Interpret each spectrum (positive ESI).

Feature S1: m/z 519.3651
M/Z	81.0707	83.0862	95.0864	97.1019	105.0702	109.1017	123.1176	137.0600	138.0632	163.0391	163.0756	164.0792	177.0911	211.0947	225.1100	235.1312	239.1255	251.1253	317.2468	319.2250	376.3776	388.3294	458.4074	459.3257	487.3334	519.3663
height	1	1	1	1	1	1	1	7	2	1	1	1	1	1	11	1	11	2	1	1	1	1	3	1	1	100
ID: Small ions: 109.1017 C8H13+, 105.0702 C8H9+, 97.1019 C7H13+, 95.0864 C7H11+, 83.0862 C6H11+, 81.0707 C6H9+. tR 638 s.

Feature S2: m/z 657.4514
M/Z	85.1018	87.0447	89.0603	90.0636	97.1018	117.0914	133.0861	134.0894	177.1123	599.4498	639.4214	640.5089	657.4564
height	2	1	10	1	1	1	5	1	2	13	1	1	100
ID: Small ions: 133.0861 C6H13O3+, 117.0914 C6H13O2+, 97.1018 C7H13+, 89.0603 C4H9O2+, 85.1018 C6H13+. tR 638 s.

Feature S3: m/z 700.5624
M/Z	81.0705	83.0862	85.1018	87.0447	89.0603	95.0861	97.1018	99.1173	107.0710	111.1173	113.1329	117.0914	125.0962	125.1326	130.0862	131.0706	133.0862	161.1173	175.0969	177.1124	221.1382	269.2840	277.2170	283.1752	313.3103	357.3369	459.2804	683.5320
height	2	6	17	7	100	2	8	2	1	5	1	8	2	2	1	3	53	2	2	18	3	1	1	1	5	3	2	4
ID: Small ions: 133.0862 C6H13O3+, 117.0914 C6H13O2+, 97.1018 C7H13+, 89.0603 C4H9O2+, 87.0447 C4H7O2+, 85.1018 C6H13+, 83.0862 C6H11+. tR 639 s.

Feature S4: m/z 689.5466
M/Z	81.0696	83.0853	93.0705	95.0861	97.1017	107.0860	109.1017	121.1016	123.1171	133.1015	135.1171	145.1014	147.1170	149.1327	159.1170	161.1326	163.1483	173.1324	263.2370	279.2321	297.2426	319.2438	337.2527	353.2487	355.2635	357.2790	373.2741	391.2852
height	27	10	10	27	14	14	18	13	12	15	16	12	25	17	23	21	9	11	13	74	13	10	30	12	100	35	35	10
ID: Small ions: 173.1324 C13H17+, 163.1483 C12H19+, 161.1326 C12H17+, 159.1170 C12H15+, 149.1327 C11H17+, 147.1170 C11H15+, 145.1014 C11H13+, 135.1171 C10H15+, 133.1015 C10H13+, 123.1171 C9H15+, 121.1016 C9H13+, 109.1017 C8H13+, 107.0860 C8H11+, 97.1017 C7H13+, 95.0861 C7H11+, 93.0705 C7H9+, 83.0853 C6H11+, 81.0696 C6H9+. Formula candidates: C39H78O7P+ 0.43; C41H73N2O6+ 0.28. tR 641 s.

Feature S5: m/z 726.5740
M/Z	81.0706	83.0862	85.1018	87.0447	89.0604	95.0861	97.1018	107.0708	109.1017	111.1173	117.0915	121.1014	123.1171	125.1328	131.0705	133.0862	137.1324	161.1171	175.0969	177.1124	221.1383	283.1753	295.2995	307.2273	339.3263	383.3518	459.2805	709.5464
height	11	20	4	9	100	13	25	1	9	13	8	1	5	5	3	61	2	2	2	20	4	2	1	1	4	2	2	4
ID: Tentatively CCCCCCCCC=CCCCCCCCCOCCOCCOCCOCCOCCOCCOCCOCCOCCOCCO or a related isomer (C38H76O11, [M+NH4]+). Class: Organooxygen compounds. Estimated probability 0.61. tR 641 s.
Peak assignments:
  81.0706 C6H9+
  83.0862 C6H11+
  85.1018 C6H13+
  87.0447 C4H7O2+
  95.0861 C7H11+
  97.1018 C7H13+
  109.1017 C8H13+
  111.1173 C8H15+
  117.0915 C6H13O2+
  123.1171 C9H15+
  125.1328 C9H17+
  339.3263 C22H43O2+
  709.5464 C38H77O11+
Possible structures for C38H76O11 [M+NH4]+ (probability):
  0.61 CCCCCCCCC=CCCCCCCCCOCCOCCOCCOCCOCCOCCOCCOCCOCCOCCO
  0.39 other

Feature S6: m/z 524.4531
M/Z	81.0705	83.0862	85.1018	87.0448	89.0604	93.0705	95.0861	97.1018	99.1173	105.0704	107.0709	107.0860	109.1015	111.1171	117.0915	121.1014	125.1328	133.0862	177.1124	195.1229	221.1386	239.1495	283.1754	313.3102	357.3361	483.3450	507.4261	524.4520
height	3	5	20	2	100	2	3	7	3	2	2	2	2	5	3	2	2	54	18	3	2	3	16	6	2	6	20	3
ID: Tentatively CCCCCCCCCCCCCCCCOCCOCCOCCOCCOCCOCCO or a related isomer (C28H58O7, [M+NH4]+). Class: Organooxygen compounds. Estimated probability 0.56. tR 642 s.
Peak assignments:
  83.0862 C6H11+
  85.1018 C6H13+
  97.1018 C7H13+
  111.1171 C8H15+
  283.1754 C12H27O7+
  507.4261 C28H59O7+
  524.4520 precursor
Possible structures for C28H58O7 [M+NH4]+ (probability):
  0.56 CCCCCCCCCCCCCCCCOCCOCCOCCOCCOCCOCCO
  0.44 other

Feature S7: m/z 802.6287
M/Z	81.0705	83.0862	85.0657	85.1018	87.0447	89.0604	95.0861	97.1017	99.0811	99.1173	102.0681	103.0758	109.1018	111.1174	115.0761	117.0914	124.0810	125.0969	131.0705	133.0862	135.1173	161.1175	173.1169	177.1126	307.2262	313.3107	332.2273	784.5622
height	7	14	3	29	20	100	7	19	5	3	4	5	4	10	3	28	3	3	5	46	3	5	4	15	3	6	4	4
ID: Tentatively CCCCCCCCCCCCCCCCCOCCOCCOCCOCCOCCOCCOCCOCCOCCOCCOCCOCCO or a related isomer (C41H84O13, [M+NH4]+). Class: Organooxygen compounds. Estimated probability 0.52. tR 643 s.
Peak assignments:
  81.0705 C6H9+
  83.0862 C6H11+
  85.1018 C6H13+
  87.0447 C4H7O2+
  89.0604 C4H9O2+
  95.0861 C7H11+
  97.1017 C7H13+
  99.0811 C6H11O+
  103.0758 C5H11O2+
  109.1018 C8H13+
  111.1174 C8H15+
  117.0914 C6H13O2+
  131.0705 C6H11O3+
  133.0862 C6H13O3+
  161.1175 C8H17O3+
  177.1126 C8H17O4+
  313.3107 C20H41O2+

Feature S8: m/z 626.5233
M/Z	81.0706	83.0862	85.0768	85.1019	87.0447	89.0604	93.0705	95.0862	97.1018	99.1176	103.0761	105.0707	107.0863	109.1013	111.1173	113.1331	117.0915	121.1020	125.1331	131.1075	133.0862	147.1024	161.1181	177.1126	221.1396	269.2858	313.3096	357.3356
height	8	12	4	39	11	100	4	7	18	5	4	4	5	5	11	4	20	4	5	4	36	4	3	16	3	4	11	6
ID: Tentatively CCCCCCCCCCCCCCCCCOCCOCCOCCOCCOCCOCCOCCOCCO or a related isomer (C33H68O9, [M+NH4]+). Class: Organooxygen compounds. Estimated probability 0.52. tR 646 s.
Peak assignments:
  81.0706 C6H9+
  83.0862 C6H11+
  85.1019 C6H13+
  87.0447 C4H7O2+
  95.0862 C7H11+
  97.1018 C7H13+
  99.1176 C7H15+
  103.0761 C5H11O2+
  107.0863 C8H11+
  109.1013 C8H13+
  111.1173 C8H15+
  117.0915 C6H13O2+
  121.1020 C9H13+
  125.1331 C9H17+
  313.3096 C20H41O2+
Possible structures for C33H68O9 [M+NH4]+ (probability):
  0.10 CCCCCCCCCCCCCCCCOCCOCCOCCOCCOCCOCCOCCOCCOC
  0.05 CCCCCCCCCCCCCCCCCOCCOCCOCCOCCOCCOCCOCCOCCO
  0.85 other

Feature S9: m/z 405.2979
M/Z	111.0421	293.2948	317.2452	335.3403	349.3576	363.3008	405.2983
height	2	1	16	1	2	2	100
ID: No annotation. tR 647 s.

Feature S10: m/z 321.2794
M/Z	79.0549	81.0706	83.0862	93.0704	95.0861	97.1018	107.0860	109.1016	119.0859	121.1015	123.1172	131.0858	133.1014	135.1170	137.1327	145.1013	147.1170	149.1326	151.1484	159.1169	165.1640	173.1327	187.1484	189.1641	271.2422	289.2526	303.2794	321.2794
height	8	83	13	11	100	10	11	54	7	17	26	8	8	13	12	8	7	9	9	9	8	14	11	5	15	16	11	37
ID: Likely formula C21H36O2 ([M+H]+, ion C21H37O2+). Class: Fatty Acyls. Estimated probability 0.94. tR 648 s.
Peak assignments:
  79.0549 C6H7+
  81.0706 C6H9+
  83.0862 C6H11+
  93.0704 C7H9+
  95.0861 C7H11+
  97.1018 C7H13+
  107.0860 C8H11+
  109.1016 C8H13+
  119.0859 C9H11+
  121.1015 C9H13+
  123.1172 C9H15+
  131.0858 C10H11+
  133.1014 C10H13+
  135.1170 C10H15+
  137.1327 C10H17+
  145.1013 C11H13+
  147.1170 C11H15+
  149.1326 C11H17+
  151.1484 C11H19+
  159.1169 C12H15+
  165.1640 C12H21+
  173.1327 C13H17+
  189.1641 C14H21+
  271.2422 C20H31+
  289.2526 C20H33O+
  321.2794 precursor

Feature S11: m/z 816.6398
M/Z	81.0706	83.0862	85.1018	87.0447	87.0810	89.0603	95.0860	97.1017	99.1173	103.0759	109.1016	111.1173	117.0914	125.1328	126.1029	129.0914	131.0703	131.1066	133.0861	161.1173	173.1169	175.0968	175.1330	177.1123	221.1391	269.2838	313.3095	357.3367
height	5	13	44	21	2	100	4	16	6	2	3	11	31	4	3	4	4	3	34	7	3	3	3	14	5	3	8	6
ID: Tentatively CCCCCCCCCCCCCOCCOCCOCCOCCOCCOCCOCCOCCOCCOCCOCCOCCOCCCCC or a related isomer (C42H86O13, [M+NH4]+). Class: Organooxygen compounds. Estimated probability 0.52. tR 650 s.
Peak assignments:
  81.0706 C6H9+
  83.0862 C6H11+
  85.1018 C6H13+
  87.0447 C4H7O2+
  89.0603 C4H9O2+
  95.0860 C7H11+
  97.1017 C7H13+
  99.1173 C7H15+
  111.1173 C8H15+
  117.0914 C6H13O2+
  125.1328 C9H17+
  131.0703 C6H11O3+
  133.0861 C6H13O3+
  161.1173 C8H17O3+
  177.1123 C8H17O4+
  221.1391 C10H21O5+
  313.3095 C20H41O2+
  357.3367 C22H45O3+

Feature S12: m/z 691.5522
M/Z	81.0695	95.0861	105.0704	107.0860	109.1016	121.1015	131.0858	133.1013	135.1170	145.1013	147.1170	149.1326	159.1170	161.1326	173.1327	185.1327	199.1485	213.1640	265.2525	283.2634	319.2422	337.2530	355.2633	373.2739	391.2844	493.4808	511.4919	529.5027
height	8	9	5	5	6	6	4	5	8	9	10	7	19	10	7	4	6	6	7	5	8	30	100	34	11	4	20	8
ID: Formula candidates: C42H75O7+ 0.83. If right, neutral C42H74O7, [M+H]+. Under C42H75O7+: fragment formulas: 391.2844 C24H39O4+, 373.2739 C24H37O3+, 355.2633 C24H35O2+, 337.2530 C24H33O+, 319.2422 C24H31+, 283.2634 C18H35O2+, 265.2525 C18H33O+, 213.1640 C16H21+, 199.1485 C15H19+, 185.1327 C14H17+, 173.1327 C13H17+, 161.1326 C12H17+, 159.1170 C12H15+, 149.1326 C11H17+, 147.1170 C11H15+, 145.1013 C11H13+, 135.1170 C10H15+, 133.1013 C10H13+, 131.0858 C10H11+, 121.1015 C9H13+, 109.1016 C8H13+, 107.0860 C8H11+, 105.0704 C8H9+, 95.0861 C7H11+, 81.0695 C6H9+. tR 651 s.

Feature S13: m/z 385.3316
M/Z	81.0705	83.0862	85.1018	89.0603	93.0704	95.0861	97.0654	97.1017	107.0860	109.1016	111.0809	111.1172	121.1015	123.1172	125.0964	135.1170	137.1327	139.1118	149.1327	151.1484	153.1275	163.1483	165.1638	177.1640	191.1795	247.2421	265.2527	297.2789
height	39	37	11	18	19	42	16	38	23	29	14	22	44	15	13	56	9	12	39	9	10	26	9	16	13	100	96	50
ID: Ion formula C23H45O4+; adduct and structure open. Class: Fatty Acyls. Estimated probability 0.99. tR 656 s.
Peak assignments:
  81.0705 C6H9+
  83.0862 C6H11+
  85.1018 C6H13+
  93.0704 C7H9+
  95.0861 C7H11+
  97.0654 C6H9O+
  97.1017 C7H13+
  107.0860 C8H11+
  109.1016 C8H13+
  111.0809 C7H11O+
  111.1172 C8H15+
  121.1015 C9H13+
  123.1172 C9H15+
  125.0964 C8H13O+
  135.1170 C10H15+
  137.1327 C10H17+
  139.1118 C9H15O+
  149.1327 C11H17+
  151.1484 C11H19+
  153.1275 C10H17O+
  163.1483 C12H19+
  165.1638 C12H21+
  177.1640 C13H21+
  191.1795 C14H23+
  265.2527 C18H33O+
  297.2789 C19H37O2+

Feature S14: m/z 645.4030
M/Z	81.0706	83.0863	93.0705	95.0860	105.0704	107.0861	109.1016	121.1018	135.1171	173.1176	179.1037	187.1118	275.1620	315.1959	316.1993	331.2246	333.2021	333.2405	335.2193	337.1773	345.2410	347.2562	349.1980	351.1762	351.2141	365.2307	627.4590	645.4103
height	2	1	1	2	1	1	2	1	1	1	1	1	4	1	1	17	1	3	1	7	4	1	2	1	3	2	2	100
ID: Small ions: 173.1176 C9H17O3+, 135.1171 C10H15+, 121.1018 C9H13+, 109.1016 C8H13+, 107.0861 C8H11+, 105.0704 C8H9+, 95.0860 C7H11+, 93.0705 C7H9+, 83.0863 C6H11+, 81.0706 C6H9+. tR 656 s.

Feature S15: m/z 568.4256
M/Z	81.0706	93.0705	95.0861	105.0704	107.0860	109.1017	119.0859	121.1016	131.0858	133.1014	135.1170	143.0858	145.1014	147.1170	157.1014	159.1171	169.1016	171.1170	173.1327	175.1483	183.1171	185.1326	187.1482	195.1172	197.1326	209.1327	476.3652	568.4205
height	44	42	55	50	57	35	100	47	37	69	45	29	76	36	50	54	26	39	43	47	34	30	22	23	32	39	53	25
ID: Small ions: 173.1327 C13H17+, 171.1170 C13H15+, 169.1016 C13H13+, 159.1171 C12H15+, 157.1014 C12H13+, 147.1170 C11H15+, 145.1014 C11H13+, 143.0858 C11H11+, 135.1170 C10H15+, 133.1014 C10H13+, 131.0858 C10H11+, 121.1016 C9H13+, 119.0859 C9H11+, 109.1017 C8H13+, 107.0860 C8H11+, 105.0704 C8H9+, 95.0861 C7H11+, 93.0705 C7H9+, 81.0706 C6H9+. Formula candidates: C38H54N3O+ 0.18. tR 659 s.

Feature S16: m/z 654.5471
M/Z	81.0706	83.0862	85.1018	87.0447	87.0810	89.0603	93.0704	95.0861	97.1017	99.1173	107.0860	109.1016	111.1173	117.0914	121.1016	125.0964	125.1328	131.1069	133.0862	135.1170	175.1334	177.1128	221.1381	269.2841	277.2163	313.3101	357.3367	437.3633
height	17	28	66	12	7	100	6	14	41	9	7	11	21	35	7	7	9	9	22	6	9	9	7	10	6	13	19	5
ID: Small ions: 135.1170 C10H15+, 133.0862 C6H13O3+, 131.1069 C7H15O2+, 125.1328 C9H17+, 125.0964 C8H13O+, 121.1016 C9H13+, 117.0914 C6H13O2+, 111.1173 C8H15+, 109.1016 C8H13+, 107.0860 C8H11+, 99.1173 C7H15+, 97.1017 C7H13+, 95.0861 C7H11+, 93.0704 C7H9+, 89.0603 C4H9O2+, 87.0810 C5H11O+, 87.0447 C4H7O2+, 85.1018 C6H13+, 83.0862 C6H11+, 81.0706 C6H9+. tR 660 s.

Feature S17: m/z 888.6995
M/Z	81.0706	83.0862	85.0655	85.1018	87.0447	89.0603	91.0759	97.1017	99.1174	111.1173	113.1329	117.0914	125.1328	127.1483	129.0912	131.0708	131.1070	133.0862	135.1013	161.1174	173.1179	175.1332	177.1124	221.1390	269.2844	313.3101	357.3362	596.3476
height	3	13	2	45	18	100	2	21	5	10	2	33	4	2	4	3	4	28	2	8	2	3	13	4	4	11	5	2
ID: Likely formula C46H94O14 ([M+NH4]+, ion C46H98NO14+). Estimated probability 0.77. tR 662 s.
Peak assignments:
  83.0862 C6H11+
  85.1018 C6H13+
  87.0447 C4H7O2+
  89.0603 C4H9O2+
  97.1017 C7H13+
  99.1174 C7H15+
  111.1173 C8H15+
  117.0914 C6H13O2+
  125.1328 C9H17+
  129.0912 C7H13O2+
  131.1070 C7H15O2+
  133.0862 C6H13O3+
  161.1174 C8H17O3+
  177.1124 C8H17O4+
  313.3101 C20H41O2+
  357.3362 C22H45O3+

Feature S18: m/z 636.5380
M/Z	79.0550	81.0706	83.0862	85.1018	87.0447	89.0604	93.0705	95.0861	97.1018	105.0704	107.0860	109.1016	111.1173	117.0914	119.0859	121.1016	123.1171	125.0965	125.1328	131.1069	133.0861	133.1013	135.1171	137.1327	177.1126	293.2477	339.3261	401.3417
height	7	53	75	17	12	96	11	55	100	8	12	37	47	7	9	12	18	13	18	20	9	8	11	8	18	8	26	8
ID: Formula candidates: C39H74NO3S+ 0.54; C42H70NO3+ 0.17. If right, neutral C39H73NO3S, [M+H]+. Under C39H74NO3S+: main product ions: 401.3417 C27H45O2+, 339.3261 C22H43O2+, 293.2477 C19H33O2+, 137.1327 C10H17+, 135.1171 C10H15+, 133.1013 C10H13+, 131.1069 C7H15O2+, 125.1328 C9H17+, 125.0965 C8H13O+, 123.1171 C9H15+, 121.1016 C9H13+, 119.0859 C9H11+, 117.0914 C6H13O2+, 111.1173 C8H15+, 109.1016 C8H13+, 107.0860 C8H11+, 105.0704 C8H9+, 97.1018 C7H13+, 95.0861 C7H11+, 93.0705 C7H9+, 87.0447 C4H7O2+, 85.1018 C6H13+, 83.0862 C6H11+, 81.0706 C6H9+, 79.0550 C6H7+. tR 665 s.

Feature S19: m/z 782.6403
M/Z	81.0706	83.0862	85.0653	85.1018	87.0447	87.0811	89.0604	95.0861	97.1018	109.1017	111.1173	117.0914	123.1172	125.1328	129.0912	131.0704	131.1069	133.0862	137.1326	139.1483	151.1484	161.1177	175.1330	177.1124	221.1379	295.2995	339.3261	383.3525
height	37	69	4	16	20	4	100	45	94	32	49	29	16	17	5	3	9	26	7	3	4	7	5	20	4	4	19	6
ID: Small ions: 161.1177 C8H17O3+, 137.1326 C10H17+, 133.0862 C6H13O3+, 131.1069 C7H15O2+, 125.1328 C9H17+, 123.1172 C9H15+, 117.0914 C6H13O2+, 111.1173 C8H15+, 109.1017 C8H13+, 97.1018 C7H13+, 95.0861 C7H11+, 89.0604 C4H9O2+, 87.0447 C4H7O2+, 85.1018 C6H13+, 83.0862 C6H11+, 81.0706 C6H9+. tR 668 s.

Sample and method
Sample origin: Mus musculus
MS platform: Q Exactive
Study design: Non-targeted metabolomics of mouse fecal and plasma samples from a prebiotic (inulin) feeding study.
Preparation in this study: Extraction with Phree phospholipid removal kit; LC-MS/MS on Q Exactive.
Material: feces
Treatment: inulin prebiotic
Extract: Phree phospholipid removal kit
Title: Plasma and Fecal Samples
